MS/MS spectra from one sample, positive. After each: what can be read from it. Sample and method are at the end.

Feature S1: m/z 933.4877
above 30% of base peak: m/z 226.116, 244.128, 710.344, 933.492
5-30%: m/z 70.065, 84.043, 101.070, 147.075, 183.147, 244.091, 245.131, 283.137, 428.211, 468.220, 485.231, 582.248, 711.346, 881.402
Low-mass fragments fit 101.070 C4H9N2O+, 70.065 C4H8N+. RT = 214 s

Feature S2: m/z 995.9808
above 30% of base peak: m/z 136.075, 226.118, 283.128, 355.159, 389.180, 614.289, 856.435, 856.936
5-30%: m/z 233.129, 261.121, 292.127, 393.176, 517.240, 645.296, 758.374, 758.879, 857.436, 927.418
Not annotated. RT = 236 s

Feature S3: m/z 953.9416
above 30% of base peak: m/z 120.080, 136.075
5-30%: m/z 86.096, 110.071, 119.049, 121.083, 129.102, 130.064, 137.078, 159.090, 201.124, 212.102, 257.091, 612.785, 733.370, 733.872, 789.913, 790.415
Low-mass fragments fit 86.096 C5H12N+. RT = 296 s

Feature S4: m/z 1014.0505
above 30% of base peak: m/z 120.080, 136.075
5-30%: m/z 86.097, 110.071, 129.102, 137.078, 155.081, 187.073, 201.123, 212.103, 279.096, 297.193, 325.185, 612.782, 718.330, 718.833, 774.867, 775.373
Low-mass fragments fit 86.097 C5H12N+. RT = 281 s

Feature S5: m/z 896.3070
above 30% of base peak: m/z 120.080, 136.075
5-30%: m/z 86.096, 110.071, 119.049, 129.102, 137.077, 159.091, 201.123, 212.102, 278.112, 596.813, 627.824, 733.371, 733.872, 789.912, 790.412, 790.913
Low-mass fragments fit 86.096 C5H12N+. RT = 269 s

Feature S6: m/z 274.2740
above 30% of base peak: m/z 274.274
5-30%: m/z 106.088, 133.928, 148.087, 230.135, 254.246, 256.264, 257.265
C16H36NO2+; most likely C16H35NO2 as [M+H]+. No structure assigned. RT = 676 s

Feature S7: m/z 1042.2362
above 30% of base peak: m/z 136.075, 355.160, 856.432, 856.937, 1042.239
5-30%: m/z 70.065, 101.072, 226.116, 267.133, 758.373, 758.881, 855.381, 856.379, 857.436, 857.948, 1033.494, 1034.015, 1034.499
Low-mass fragments fit 101.072 C4H9N2O+, 70.065 C4H8N+. RT = 247 s

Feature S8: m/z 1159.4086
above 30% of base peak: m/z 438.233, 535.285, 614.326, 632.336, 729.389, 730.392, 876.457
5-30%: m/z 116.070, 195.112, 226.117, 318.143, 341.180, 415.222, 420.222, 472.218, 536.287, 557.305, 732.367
Low-mass fragments fit 116.070 C5H10NO2+. RT = 270 s

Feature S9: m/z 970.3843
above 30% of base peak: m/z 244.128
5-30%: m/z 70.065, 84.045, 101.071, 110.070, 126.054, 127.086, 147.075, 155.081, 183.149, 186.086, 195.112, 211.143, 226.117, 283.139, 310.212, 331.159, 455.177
Low-mass fragments fit 101.071 C4H9N2O+, 70.065 C4H8N+. RT = 213 s

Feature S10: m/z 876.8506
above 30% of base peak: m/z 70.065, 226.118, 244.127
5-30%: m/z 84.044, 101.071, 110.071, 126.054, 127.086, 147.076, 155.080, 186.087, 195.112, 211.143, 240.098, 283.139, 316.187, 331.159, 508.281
Low-mass fragments fit 101.071 C4H9N2O+, 70.065 C4H8N+. RT = 209 s

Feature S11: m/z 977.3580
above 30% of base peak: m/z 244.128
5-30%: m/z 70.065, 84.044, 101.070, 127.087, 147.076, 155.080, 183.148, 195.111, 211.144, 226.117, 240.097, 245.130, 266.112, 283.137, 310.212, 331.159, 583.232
Low-mass fragments fit 101.070 C4H9N2O+, 70.065 C4H8N+. RT = 215 s

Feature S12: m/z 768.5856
above 30% of base peak: m/z 184.073 [C5H15NO4P+]
5-30%: m/z 146.982 [C4H4O4P+], 185.075, 709.514 [C41H74O7P+ (C3H9N lost)], 710.515, 768.591 [C44H83NO7P+ precursor]
below 5%: m/z 86.095, 125.000, 563.540 [C37H71O3+], 585.516, 711.522
Ion formula probably C44H83NO7P+. Another ion of the same compound would help confirm this. Confidence 0.56. RT = 466 s

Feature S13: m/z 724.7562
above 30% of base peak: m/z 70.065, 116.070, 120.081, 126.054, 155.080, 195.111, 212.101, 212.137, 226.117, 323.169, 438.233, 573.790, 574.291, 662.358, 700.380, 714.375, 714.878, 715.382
Low-mass fragments fit 116.070 C5H10NO2+, 70.065 C4H8N+. RT = 271 s

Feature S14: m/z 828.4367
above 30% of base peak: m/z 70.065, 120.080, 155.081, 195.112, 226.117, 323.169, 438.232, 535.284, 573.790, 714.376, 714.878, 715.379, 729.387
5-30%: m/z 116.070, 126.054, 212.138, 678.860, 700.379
Low-mass fragments fit 116.070 C5H10NO2+, 70.065 C4H8N+. RT = 270 s

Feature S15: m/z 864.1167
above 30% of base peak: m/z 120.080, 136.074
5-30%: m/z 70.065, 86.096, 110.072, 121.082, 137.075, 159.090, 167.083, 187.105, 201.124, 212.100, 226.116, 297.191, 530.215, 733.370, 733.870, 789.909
Low-mass fragments fit 86.096 C5H12N+, 70.065 C4H8N+. RT = 273 s

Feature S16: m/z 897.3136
above 30% of base peak: m/z 120.080 [C8H10N+], 136.075 [C8H10NO+]
5-30%: m/z 86.097 [C5H12N+], 110.070 [C5H8N3+], 119.049 [C8H7O+], 129.103 [C6H13N2O+], 130.063 [C9H8N+], 137.078, 159.090 [C10H11N2+], 201.122, 212.102, 226.117, 257.092, 278.113, 733.371, 733.873, 789.913, 790.412
Ion formula probably C42H50KN8O12+. Confidence 0.51. RT = 297 s

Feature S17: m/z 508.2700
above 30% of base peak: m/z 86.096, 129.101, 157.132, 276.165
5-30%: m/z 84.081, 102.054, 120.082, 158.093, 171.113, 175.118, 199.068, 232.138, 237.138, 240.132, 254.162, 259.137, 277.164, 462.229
Neutral losses: C2H6O to 462.229. Low-mass fragments fit 102.054 C4H8NO2+, 86.096 C5H12N+, 84.081 C5H10N+. RT = 204 s

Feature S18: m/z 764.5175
above 30% of base peak: m/z 184.072
5-30%: m/z 120.966, 164.009, 185.076, 601.520, 623.500, 625.513, 721.477 [C39H71NaO8P+ (C2H5N lost)], 764.520 [C41H76NNaO8P+ precursor]
below 5%: m/z 167.977, 282.277, 310.309, 459.246, 602.521, 624.503, 722.477 [C38H70NNaO8P+ (C3H6 lost)], 761.644, 762.504
Ion formula probably C41H76NNaO8P+. Class: Glycerophospholipids. Confidence 0.58. RT = 585 s

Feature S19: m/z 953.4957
above 30% of base peak: m/z 120.080 [C8H10N+], 136.075 [C8H10NO+], 789.914
5-30%: m/z 86.096 [C5H12N+], 110.071 [C5H8N3+], 159.090, 212.102, 341.181, 438.233, 535.281, 632.337, 733.373, 733.874, 790.418, 875.454, 875.960, 949.810, 950.155
Likely Angiotensin iii, CCC(C)C(NC(=O)C(Cc1ccc(O)cc1)NC(=O)C(NC(=O)C(N)CCCN=C(N)N)C(C)C)C(=O)NC(Cc1cnc[nH]1)C(=O)N1CCCC1C(=O)NC(Cc1ccccc1)C(=O)O or a close isomer (C46H66N12O9, [M+Na]+). Confidence 0.81. RT = 268 s

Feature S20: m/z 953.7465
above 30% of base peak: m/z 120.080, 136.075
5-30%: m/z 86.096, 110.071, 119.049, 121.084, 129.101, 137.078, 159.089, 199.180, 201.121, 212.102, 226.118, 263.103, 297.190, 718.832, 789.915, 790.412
Low-mass fragments fit 86.096 C5H12N+. RT = 294 s

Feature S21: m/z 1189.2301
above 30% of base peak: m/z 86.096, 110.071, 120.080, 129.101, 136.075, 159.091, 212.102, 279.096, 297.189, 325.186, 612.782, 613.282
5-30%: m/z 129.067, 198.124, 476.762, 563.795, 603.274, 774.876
Low-mass fragments fit 86.096 C5H12N+. RT = 281 s

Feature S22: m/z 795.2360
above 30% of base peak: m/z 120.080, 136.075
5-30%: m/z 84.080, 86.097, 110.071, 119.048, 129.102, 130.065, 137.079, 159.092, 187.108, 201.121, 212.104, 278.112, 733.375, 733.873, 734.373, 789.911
Low-mass fragments fit 86.097 C5H12N+, 84.080 C5H10N+. RT = 288 s

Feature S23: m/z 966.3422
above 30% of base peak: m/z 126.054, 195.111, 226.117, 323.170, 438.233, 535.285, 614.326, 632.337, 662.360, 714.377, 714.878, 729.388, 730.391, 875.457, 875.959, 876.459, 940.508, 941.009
Unassigned. RT = 269 s

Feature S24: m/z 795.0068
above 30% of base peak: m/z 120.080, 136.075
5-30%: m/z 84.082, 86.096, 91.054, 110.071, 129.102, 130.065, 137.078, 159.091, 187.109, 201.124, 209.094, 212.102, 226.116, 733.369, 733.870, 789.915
Low-mass fragments fit 86.096 C5H12N+, 84.082 C5H10N+. RT = 296 s

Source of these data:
Organism or sample type: Homo sapiens
MS platform: maXis
Material: saliva
Treatment: after tooth brushing
Time: time point 9
Extract: methanol
Project: SEED - Saliva Metabolomics
